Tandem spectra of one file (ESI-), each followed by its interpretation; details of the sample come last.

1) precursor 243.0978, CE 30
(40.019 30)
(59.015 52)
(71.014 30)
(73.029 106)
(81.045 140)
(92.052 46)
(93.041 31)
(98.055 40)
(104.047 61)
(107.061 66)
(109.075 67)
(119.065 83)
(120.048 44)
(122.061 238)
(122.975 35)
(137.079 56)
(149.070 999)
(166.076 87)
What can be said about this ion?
Tentative composition C10H15N2O5-. Estimated probability 0.53. Observed at 5.8 min.
Assigned peaks: m/z 122.061 C7H8NO-; m/z 107.061 C6H7N2-; m/z 81.045 C4H5N2-; m/z 73.029 C3H5O2-

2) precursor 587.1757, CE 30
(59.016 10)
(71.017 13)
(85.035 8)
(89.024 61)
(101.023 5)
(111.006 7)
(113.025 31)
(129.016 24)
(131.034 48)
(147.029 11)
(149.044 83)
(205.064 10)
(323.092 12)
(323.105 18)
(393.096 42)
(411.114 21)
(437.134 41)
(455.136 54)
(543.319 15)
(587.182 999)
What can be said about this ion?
Likely formula C22H36O18 ([M-H]-, ion C22H35O18-). Estimated probability 0.84. Observed at 5.5 min.
Assigned peaks: m/z 587.182 precursor; m/z 455.136 C17H27O14-; m/z 411.114 C15H23O13-; m/z 205.064 C15H9O-; m/z 149.044 C5H9O5-; m/z 147.029 C5H7O5-; m/z 131.034 C5H7O4-; m/z 113.025 C5H5O3-; m/z 89.024 C3H5O3-

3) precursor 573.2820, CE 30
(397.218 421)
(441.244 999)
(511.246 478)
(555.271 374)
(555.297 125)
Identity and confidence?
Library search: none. Tentative formulas, best first: C35H41O7- (score 0.62, explains 89%); C23H45N2O14- (score 0.16, explains 89%). If right, neutral C35H42O7, [M-H]-. Under C35H41O7-: fragments: 555.271 C35H39O6-, 511.246 C33H35O5-, 441.244 C30H33O3-, 397.218 C28H29O2-. Mass differences fit H2O to 555.271, C5H8O4 to 441.244. Observed at 5.5 min.

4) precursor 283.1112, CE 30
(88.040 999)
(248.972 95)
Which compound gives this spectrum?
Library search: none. Tentative formulas, best first: C13H19N2O3S- (score 0.41, explains 74%). Low-mass fragments fit 88.040 C3H6NO2-. Observed at 5.6 min.

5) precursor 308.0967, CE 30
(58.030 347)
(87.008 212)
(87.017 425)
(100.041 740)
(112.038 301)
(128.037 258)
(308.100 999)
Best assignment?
[M-H]- of C11H19NO9; best candidate, uncertain: N-acetylneuraminate, CC(=O)NC1C(O)CC(O)(C(=O)O)OC1C(O)C(O)CO. Estimated probability 0.52. Observed at 5.7 min.
Assigned peaks: m/z 308.100 precursor; m/z 100.041 C4H6NO2-; m/z 87.008 C3H3O3-; m/z 58.030 C2H4NO-
Ranked candidates for C11H19NO9 [M-H]-: N-acetylneuraminate, CC(=O)NC1C(O)CC(O)(C(=O)O)OC1C(O)C(O)CO, p=0.52; CC(=O)NC1C(O)CC(O)(C(=O)O)OC(C(O)CO)C1O, p=0.05; CC(=O)NC1C(O)CC(O)(C(=O)O)OC(CO)C(O)C1O, p=0.05; other, p=0.38

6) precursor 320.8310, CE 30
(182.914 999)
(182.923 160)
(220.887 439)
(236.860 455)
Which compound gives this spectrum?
Reads as inorganic or metal-containing ion. A better scan would help confirm this. Estimated probability 0.78. Observed at 5.4 min.

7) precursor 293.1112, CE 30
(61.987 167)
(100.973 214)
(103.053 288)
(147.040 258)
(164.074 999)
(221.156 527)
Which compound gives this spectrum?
Tentative composition C14H17N2O5-. Much of the strong signal is not assigned to this ion. Observed at 5.6 min.

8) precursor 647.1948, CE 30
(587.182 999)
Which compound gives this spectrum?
Tentative composition C24H39O20-. Another ion of the same compound would help confirm this. Estimated probability 0.71. Observed at 5.5 min.
Assigned peaks: m/z 587.182 C22H35O18- loss of C2H4O2

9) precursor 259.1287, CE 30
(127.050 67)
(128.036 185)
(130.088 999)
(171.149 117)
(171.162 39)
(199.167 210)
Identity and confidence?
[M-H]- of C11H20N2O5; a weak lead is gamma-Glutamylleucine, CC(C)CC(NC(=O)CCC(N)C(=O)O)C(=O)O or something close to it. Class: Carboxylic acids and derivatives. A better scan would help confirm this. Estimated probability 0.54. Observed at 5.7 min.
Assigned peaks: m/z 171.149 C9H19N2O- loss of C2O4; m/z 130.088 C6H12NO2-; m/z 128.036 C5H6NO3-; m/z 127.050 C5H7N2O2-
Ranked candidates for C11H20N2O5 [M-H]-: gamma-Glutamylleucine, CC(C)CC(NC(=O)CCC(N)C(=O)O)C(=O)O, p=0.54; gamma-Glu-Ile, CCC(C)C(NC(=O)CCC(N)C(=O)O)C(=O)O, p=0.13; other, p=0.33

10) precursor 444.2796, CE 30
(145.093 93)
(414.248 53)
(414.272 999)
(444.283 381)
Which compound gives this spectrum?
Tentative composition C20H38N5O6-. Estimated probability 0.83. Observed at 5.7 min.
Assigned peaks: m/z 444.283 precursor; m/z 414.272 C19H36N5O5- loss of CH2O

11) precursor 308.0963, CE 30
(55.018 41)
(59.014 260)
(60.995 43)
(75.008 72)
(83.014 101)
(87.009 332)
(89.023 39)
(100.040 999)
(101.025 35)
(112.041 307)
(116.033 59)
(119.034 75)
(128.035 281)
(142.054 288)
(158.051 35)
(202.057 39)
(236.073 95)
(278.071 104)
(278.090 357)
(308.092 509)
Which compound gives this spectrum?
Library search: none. No formula scored well. Mass differences fit C6H12O6 to 128.035. Low-mass fragments fit 112.041 C5H6NO2-, 100.040 C4H6NO2-, 87.009 C3H3O3-, 83.014 C4H3O2-, 75.008 C2H3O3-, 59.014 C2H3O2-. Observed at 5.7 min.

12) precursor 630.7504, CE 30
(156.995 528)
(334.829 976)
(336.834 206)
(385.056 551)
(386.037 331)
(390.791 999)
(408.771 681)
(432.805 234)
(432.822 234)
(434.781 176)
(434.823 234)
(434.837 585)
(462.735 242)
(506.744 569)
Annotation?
Reads as inorganic or metal-containing ion. A better scan would help confirm this. Estimated probability 0.78. Observed at 5.4 min.

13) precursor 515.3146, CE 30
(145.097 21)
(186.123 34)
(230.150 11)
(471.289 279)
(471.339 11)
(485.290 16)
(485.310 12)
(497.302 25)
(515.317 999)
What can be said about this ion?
Tentative composition C23H43N6O7-. Estimated probability 0.61. Observed at 5.6 min.
Assigned peaks: m/z 515.317 precursor; m/z 485.310 C22H41N6O6- loss of CH2O; m/z 471.289 C21H39N6O6- loss of C2H4O

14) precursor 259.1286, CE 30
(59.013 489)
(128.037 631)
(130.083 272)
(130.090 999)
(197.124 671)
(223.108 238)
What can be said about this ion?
Likely formula C11H20N2O5 ([M-H]-, ion C11H19N2O5-). Much of the strong signal is not assigned to this ion. Observed at 5.6 min.

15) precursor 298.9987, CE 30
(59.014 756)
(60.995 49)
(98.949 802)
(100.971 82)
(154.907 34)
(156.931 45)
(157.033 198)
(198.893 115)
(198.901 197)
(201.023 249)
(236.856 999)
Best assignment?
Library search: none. No formula scored well. Low-mass fragments fit 59.014 C2H3O2-. The spectrum may be mixed. Observed at 5.4 min.

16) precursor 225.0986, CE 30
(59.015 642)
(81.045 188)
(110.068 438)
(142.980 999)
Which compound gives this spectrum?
Tentative composition C9H13N4O3-. Much of the strong signal is not assigned to this ion. Observed at 5.7 min.

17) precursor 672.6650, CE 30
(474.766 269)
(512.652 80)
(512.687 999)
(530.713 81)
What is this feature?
Reads as inorganic or metal-containing ion. A better scan would help confirm this. Estimated probability 0.78. Observed at 5.5 min.

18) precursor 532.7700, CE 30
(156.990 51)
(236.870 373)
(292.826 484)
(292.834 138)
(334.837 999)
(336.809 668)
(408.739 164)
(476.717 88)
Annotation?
Reads as inorganic or metal-containing ion. Estimated probability 0.80. Observed at 5.4 min.

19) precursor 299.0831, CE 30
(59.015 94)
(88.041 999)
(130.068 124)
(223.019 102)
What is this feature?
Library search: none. Tentative formulas, best first: C16H12FN2O3- (score 0.47, explains 100%). Low-mass fragments fit 88.041 C3H6NO2-, 59.015 C2H3O2-. Observed at 5.6 min.

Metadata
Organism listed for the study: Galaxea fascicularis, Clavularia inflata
Acquired on: ABI Sciex 6600 TripleTOF
Preparation in this study: Frozen holobiont ground, extracted with methanol/acetonitrile/water (2:2:1), dried, reconstituted in acetonitrile/water; HILIC (BEH Amide) LC-MS/MS on TripleTOF 6600, IDA, positive and negative modes.
Method: HILIC, negative mode
Time: 72 h
Treatment: heat stress (33 °C)
Material: whole coral holobiont
Sample: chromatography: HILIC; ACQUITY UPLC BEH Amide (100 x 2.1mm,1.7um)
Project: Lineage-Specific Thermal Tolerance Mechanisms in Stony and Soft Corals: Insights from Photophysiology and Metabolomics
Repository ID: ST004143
